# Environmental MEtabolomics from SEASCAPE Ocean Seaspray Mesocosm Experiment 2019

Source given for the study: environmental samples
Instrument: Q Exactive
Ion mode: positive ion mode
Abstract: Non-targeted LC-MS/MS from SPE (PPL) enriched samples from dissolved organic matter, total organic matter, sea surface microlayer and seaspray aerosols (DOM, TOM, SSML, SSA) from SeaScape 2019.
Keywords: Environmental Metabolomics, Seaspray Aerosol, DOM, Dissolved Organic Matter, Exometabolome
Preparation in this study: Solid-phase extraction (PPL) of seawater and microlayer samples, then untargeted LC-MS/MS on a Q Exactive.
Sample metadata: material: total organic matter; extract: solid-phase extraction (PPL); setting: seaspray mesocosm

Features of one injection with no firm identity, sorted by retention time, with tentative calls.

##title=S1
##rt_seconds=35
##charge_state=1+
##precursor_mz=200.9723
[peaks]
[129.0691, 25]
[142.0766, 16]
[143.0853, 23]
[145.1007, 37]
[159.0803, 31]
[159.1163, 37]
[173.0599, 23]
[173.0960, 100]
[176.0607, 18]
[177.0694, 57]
Reads as calcium adduct ion (CaC8H3NO3+). This scan alone may not settle the call. Confidence 0.83.

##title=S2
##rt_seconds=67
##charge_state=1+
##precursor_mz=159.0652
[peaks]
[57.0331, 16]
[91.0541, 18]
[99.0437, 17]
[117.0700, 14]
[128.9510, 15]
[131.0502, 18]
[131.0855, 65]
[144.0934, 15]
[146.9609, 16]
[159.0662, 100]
Ion formula probably C7H11O4+.

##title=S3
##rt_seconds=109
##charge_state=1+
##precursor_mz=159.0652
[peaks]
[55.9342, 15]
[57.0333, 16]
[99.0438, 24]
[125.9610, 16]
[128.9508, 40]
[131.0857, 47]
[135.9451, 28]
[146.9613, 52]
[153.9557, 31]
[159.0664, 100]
C7H11O4+; most likely C7H10O4 as [M+H]+. No structure assigned.

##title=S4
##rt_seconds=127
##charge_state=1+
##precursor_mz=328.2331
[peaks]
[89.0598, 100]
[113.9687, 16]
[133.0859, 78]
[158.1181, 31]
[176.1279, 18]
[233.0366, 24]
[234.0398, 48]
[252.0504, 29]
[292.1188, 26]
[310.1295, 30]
Ion formula probably C14H34NO7+. This scan alone may not settle the call.

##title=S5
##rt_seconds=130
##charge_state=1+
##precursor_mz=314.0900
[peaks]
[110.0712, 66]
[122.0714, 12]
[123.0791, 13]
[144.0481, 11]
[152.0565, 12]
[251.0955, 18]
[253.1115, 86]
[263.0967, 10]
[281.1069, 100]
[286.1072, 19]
By mass alone: 122.0714 C6H8N3+, 110.0712 C5H8N3+.

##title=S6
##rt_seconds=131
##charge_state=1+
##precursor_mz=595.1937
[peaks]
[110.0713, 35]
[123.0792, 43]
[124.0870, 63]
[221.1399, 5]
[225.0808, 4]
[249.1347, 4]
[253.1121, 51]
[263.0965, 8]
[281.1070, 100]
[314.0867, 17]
By mass alone: 124.0870 C6H10N3+, 110.0713 C5H8N3+.

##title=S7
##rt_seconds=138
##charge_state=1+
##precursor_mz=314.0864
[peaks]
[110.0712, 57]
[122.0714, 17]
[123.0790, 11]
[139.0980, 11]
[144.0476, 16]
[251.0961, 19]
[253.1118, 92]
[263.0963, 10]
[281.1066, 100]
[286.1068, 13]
By mass alone: 139.0980 C6H11N4+, 122.0714 C6H8N3+, 110.0712 C5H8N3+.

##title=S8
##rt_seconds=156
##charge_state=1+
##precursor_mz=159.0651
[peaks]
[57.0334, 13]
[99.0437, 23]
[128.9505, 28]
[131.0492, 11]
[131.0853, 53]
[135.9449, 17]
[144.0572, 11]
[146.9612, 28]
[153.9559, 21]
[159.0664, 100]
C7H11O4+; most likely C7H10O4 as [M+H]+. No structure assigned.

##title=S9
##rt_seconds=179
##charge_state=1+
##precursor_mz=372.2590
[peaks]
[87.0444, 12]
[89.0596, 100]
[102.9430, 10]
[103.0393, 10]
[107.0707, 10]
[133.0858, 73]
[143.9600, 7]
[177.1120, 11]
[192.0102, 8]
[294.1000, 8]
C16H38NO8+; most likely C16H34O8 as [M+NH4]+. No structure assigned. Confidence 0.90.
Peak formulas, by exact mass: 177.1120 C8H17O4+ (C8H21NO4 lost); 133.0858 C6H13O3+; 107.0707 C4H11O3+; 103.0393 C4H7O3+; 89.0596 C4H9O2+; 87.0444 C4H7O2+
Candidates for C16H34O8 [M+NH4]+, with the chance of each: 12% CCOCCOCCOCCOCCOCCOCCOCCO; 88% not listed

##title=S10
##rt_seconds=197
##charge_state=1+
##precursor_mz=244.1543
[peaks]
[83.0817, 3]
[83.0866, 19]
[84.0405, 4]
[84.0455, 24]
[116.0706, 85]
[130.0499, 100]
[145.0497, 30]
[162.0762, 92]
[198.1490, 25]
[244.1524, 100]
Losses from the precursor: CH2O2 to 198.1490. By mass alone: 162.0762 C6H12NO4+, 145.0497 C6H9O4+, 130.0499 C5H8NO3+, 116.0706 C5H10NO2+.

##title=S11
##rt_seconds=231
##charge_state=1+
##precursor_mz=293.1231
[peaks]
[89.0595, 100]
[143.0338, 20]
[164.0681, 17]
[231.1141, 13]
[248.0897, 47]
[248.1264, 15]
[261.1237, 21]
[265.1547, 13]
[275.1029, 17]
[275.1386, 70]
C12H21O8+; most likely C12H20O8 as [M+H]+. No structure assigned. This scan alone may not settle the call. Confidence 0.90.
Peak formulas, by exact mass: 143.0338 C6H7O4+ (C6H14O4 lost); 89.0595 C4H9O2+
Candidates for C12H20O8 [M+H]+, with the chance of each: 40% bis[2-(2-hydroxyethoxy)ethyl] (Z)-but-2-enedioate, O=C(C=CC(=O)OCCOCCO)OCCOCCO; 3% bis(4,4-dihydroxybutyl) (Z)-but-2-enedioate, O=C(C=CC(=O)OCCCC(O)O)OCCCC(O)O; 57% not listed

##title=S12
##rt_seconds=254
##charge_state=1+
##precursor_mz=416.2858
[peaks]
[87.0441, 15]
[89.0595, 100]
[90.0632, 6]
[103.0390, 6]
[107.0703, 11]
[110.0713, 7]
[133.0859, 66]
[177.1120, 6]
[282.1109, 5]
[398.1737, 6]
C18H42NO9+; most likely C18H38O9 as [M+NH4]+. No structure assigned. Confidence 0.93.
Peak formulas, by exact mass: 177.1120 C8H17O4+; 133.0859 C6H13O3+; 107.0703 C4H11O3+; 103.0390 C4H7O3+; 89.0595 C4H9O2+; 87.0441 C4H7O2+
Candidates for C18H38O9 [M+NH4]+, with the chance of each: 22% 3,6,9,12,15,18,21,24-octaoxahexacosan-1-ol, CCOCCOCCOCCOCCOCCOCCOCCOCCO; 11% OCCOCCOCCOCCCCOCCOCCOCCOCCO; 67% not listed

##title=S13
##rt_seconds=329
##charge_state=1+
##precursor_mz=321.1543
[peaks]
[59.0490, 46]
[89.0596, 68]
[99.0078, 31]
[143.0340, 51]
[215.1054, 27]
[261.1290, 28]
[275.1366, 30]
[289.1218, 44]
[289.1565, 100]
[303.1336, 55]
By mass alone: 143.0340 C6H7O4+, 99.0078 C4H3O3+, 89.0596 C4H9O2+, 59.0490 C3H7O+.

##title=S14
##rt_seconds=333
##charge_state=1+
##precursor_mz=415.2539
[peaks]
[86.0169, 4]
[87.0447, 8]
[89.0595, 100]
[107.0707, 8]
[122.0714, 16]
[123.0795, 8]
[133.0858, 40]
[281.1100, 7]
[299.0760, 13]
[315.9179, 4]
Likely Nonaethylene glycol, OCCOCCOCCOCCOCCOCCOCCOCCOCCO (C18H38O10, [M+H]+). Likely class: Organooxygen compounds. Confidence 0.79.
Peak formulas, by exact mass: 133.0858 C6H13O3+ (piece *CCOCCOCCO); 123.0795 C8H11O+; 107.0707 C4H11O3+ (piece *OCCOCCO); 89.0595 C4H9O2+ (piece *CCOCCO); 87.0447 C4H7O2+
Candidates for C18H38O10 [M+H]+, with the chance of each: 79% Nonaethylene glycol, OCCOCCOCCOCCOCCOCCOCCOCCOCCO; 21% not listed

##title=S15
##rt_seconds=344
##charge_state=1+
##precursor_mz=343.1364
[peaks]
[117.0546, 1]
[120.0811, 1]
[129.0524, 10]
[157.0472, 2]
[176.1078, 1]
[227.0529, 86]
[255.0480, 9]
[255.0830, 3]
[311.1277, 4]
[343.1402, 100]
Formula candidates: C14H24NaO8+ (80% of fragment height); C20H23O3S+ (61% of fragment height). Top candidate: [M+Na]+ of C14H24O8. Assuming C14H24NaO8+: peaks explained: 255.0480 C9H12NaO7+, 227.0529 C8H12NaO6+, 129.0524 C4H10NaO3+.
